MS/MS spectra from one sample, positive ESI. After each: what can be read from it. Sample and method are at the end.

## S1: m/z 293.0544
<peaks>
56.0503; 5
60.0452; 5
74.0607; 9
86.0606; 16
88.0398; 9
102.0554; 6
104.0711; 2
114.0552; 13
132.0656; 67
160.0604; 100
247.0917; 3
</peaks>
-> Low-mass fragments fit 132.0656 C5H10NO3+, 114.0552 C5H8NO2+, 86.0606 C4H8NO+. No confident formula. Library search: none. RT = 115 s

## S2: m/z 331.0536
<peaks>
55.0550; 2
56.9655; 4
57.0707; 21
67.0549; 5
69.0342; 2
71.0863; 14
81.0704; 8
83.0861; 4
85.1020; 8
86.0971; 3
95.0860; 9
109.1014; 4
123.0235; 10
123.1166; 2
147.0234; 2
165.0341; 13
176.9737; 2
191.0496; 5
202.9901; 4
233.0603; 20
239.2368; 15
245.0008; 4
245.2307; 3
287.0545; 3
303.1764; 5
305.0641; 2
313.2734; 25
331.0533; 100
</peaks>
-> The ion is C10H16KN2O8+. This ion alone may not settle the call. RT = 116 s

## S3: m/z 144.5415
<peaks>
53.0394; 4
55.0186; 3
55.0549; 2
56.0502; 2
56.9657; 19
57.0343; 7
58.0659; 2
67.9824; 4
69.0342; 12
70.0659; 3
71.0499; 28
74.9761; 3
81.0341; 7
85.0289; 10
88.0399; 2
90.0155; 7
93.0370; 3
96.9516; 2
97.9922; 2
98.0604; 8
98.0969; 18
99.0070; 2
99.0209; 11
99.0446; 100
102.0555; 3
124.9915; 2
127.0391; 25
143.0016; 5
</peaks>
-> No confident formula. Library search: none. RT = 116 s

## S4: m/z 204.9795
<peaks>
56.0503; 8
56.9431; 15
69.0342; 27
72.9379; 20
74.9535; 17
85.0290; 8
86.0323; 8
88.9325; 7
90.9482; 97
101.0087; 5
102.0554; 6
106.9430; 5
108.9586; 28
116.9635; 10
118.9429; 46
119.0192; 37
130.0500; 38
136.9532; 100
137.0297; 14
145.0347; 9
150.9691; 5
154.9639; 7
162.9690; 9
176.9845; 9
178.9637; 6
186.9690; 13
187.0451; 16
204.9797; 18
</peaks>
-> Reads as inorganic or metal-containing ion. RT = 116 s

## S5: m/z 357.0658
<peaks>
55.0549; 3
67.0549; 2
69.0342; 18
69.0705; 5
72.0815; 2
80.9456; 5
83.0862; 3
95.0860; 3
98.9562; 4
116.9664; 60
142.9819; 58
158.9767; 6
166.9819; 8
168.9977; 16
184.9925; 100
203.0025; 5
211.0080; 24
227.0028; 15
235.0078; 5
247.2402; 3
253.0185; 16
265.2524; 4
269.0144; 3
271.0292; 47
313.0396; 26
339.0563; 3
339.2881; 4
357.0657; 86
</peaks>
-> Neutral losses: C6H10O4 to 211.0080. Low-mass fragments fit 69.0705 C5H9+, 69.0342 C4H5O+. No confident formula. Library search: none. RT = 116 s

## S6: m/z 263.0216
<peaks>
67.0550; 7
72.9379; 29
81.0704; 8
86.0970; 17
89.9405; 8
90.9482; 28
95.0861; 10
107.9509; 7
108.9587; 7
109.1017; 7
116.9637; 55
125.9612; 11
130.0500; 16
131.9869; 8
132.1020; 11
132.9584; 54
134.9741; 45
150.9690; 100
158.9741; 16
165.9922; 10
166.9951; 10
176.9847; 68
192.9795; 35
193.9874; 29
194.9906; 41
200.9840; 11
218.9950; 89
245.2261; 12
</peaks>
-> Reads as inorganic or metal-containing ion. RT = 116 s

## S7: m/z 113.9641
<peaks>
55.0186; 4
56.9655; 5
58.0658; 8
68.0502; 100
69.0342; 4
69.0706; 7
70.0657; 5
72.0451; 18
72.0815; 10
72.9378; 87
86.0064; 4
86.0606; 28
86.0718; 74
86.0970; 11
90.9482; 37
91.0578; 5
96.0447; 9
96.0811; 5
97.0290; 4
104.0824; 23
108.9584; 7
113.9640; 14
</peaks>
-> Probably not a sample metabolite as such: iron adduct ion, FeC2H4NO+. RT = 117 s

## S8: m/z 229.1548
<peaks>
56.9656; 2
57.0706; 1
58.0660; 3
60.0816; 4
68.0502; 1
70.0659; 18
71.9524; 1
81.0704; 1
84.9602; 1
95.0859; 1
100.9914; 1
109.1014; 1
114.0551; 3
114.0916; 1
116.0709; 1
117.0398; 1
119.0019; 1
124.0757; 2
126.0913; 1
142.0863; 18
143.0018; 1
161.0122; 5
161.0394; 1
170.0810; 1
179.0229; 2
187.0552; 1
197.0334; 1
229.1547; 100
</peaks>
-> [M]+ of C11H21N2O3; best candidate, uncertain: Tmap, CC(C(=O)N1CCCC1C(=O)[O-])[N+](C)(C)C. Likely class: Carboxylic acids and derivatives. RT = 118 s.
Candidates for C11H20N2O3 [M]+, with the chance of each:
  Tmap, CC(C(=O)N1CCCC1C(=O)[O-])[N+](C)(C)C: 68%
  not listed: 32%

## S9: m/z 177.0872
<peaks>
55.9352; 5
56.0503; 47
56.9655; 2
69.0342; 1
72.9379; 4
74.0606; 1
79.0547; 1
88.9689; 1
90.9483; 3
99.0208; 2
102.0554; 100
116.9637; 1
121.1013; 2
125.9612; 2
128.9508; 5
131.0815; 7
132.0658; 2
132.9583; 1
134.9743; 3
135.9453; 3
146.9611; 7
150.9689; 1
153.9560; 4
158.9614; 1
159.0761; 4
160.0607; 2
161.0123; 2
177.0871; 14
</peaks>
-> Neutral losses: C2H5NO2 to 102.0554. [M+H]+ of C6H12N2O4; best candidate, uncertain: Ethylenediaminediacetic acid, O=C(O)CNCCNCC(=O)O. This scan alone may not settle the call. RT = 119 s.
Candidates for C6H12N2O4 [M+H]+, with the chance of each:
  Ethylenediaminediacetic acid, O=C(O)CNCCNCC(=O)O: 65%
  2-amino-4-(2-aminoacetyl)oxybutanoic acid, NCC(=O)OCCC(N)C(=O)O: 4%
  not listed: 31%

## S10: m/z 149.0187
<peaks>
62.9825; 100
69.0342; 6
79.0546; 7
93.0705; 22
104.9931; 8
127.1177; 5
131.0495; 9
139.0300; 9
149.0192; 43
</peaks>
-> Reads as inorganic or metal-containing ion. This scan alone may not settle the call. RT = 121 s

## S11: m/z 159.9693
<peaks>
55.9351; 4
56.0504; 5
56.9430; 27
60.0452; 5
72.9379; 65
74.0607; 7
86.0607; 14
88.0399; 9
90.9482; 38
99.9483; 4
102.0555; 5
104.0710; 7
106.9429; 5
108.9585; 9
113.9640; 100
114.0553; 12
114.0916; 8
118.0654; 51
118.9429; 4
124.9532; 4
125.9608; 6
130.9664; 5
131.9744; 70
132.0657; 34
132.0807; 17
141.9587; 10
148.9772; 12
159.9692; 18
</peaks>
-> Reads as inorganic or metal-containing ion. RT = 122 s

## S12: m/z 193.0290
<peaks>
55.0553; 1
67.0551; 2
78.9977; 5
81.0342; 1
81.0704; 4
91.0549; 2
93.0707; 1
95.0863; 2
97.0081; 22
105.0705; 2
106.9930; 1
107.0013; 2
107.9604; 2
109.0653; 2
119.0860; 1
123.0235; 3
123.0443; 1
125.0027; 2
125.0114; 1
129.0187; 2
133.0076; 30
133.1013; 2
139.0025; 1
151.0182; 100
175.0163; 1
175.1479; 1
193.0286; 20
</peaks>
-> Neutral losses: C2H2O to 151.0182, C2H4O2 to 133.0076. No confident formula. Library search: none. RT = 125 s

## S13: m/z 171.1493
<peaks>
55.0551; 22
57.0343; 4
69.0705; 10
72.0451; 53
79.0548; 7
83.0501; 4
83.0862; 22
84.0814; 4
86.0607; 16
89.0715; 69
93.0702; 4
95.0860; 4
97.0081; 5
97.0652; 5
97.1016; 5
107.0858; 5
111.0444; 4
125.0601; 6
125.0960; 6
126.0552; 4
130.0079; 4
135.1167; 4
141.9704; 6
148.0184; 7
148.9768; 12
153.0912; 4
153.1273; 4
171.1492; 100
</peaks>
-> C9H19N2O+; most likely C9H18N2O as [M+H]+. No structure assigned. RT = 128 s.
Candidates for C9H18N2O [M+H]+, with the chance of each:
  3-Cyclohexyl-1,1-dimethylurea, CN(C)C(=O)NC1CCCCC1: 46%
  not listed: 54%

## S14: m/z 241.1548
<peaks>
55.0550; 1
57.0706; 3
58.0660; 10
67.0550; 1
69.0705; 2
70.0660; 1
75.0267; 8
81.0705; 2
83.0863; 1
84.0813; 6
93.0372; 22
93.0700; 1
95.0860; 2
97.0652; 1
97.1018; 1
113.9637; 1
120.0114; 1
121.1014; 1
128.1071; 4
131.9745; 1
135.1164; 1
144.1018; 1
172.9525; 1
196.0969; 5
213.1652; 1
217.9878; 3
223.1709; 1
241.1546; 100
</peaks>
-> Neutral losses: C2H7N to 196.0969. Tentative composition C12H21N2O3+. This spectrum alone may not be enough to confirm it. RT = 128 s

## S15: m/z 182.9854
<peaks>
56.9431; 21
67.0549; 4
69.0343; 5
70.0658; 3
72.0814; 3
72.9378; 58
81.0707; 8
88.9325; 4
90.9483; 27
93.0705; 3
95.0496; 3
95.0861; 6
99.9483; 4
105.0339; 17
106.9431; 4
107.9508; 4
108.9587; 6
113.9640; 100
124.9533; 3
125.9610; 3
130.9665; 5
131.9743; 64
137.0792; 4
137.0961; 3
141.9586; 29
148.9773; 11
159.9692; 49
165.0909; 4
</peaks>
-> Reads as inorganic or metal-containing ion. This scan alone may not settle the call. RT = 130 s

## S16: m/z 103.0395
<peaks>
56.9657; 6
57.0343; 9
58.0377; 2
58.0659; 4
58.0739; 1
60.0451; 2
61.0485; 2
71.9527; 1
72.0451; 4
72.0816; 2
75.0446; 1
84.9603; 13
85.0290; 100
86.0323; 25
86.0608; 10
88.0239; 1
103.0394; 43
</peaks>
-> Neutral losses: H2O to 85.0290. Tentative composition C4H7O3+. RT = 132 s

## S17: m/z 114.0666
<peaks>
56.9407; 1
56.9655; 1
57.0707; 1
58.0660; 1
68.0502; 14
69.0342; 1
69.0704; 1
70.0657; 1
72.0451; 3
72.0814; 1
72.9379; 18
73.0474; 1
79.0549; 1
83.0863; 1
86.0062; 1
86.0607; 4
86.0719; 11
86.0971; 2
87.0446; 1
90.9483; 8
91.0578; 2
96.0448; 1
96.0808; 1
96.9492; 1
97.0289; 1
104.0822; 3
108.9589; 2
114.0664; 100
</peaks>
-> Neutral losses: CO to 86.0719. Tentative composition C4H8N3O+. RT = 132 s

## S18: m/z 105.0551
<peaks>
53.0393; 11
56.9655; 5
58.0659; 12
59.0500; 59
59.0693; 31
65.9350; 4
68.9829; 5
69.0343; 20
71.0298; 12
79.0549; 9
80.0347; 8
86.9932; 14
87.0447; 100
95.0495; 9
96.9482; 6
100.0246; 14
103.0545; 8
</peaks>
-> Neutral losses: H2O to 87.0447, 2 H2O to 69.0343, CH2O2 to 59.0500. C4H9O3+; most likely C4H8O3 as [M+H]+. No structure assigned. RT = 132 s.
Candidates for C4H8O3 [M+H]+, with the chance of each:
  4-Hydroxybutyric acid, O=C(O)CCCO: 11%
  not listed: 89%

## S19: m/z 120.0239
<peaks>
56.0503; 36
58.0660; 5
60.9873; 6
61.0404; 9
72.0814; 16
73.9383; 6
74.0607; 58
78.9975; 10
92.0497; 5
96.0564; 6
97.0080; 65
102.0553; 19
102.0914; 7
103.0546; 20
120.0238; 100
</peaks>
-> No confident formula. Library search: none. RT = 133 s

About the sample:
Species: Homo sapiens
Study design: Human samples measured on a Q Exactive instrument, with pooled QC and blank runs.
Method: Q Exactive
Study: data grenoble-08-06-2020-blabla
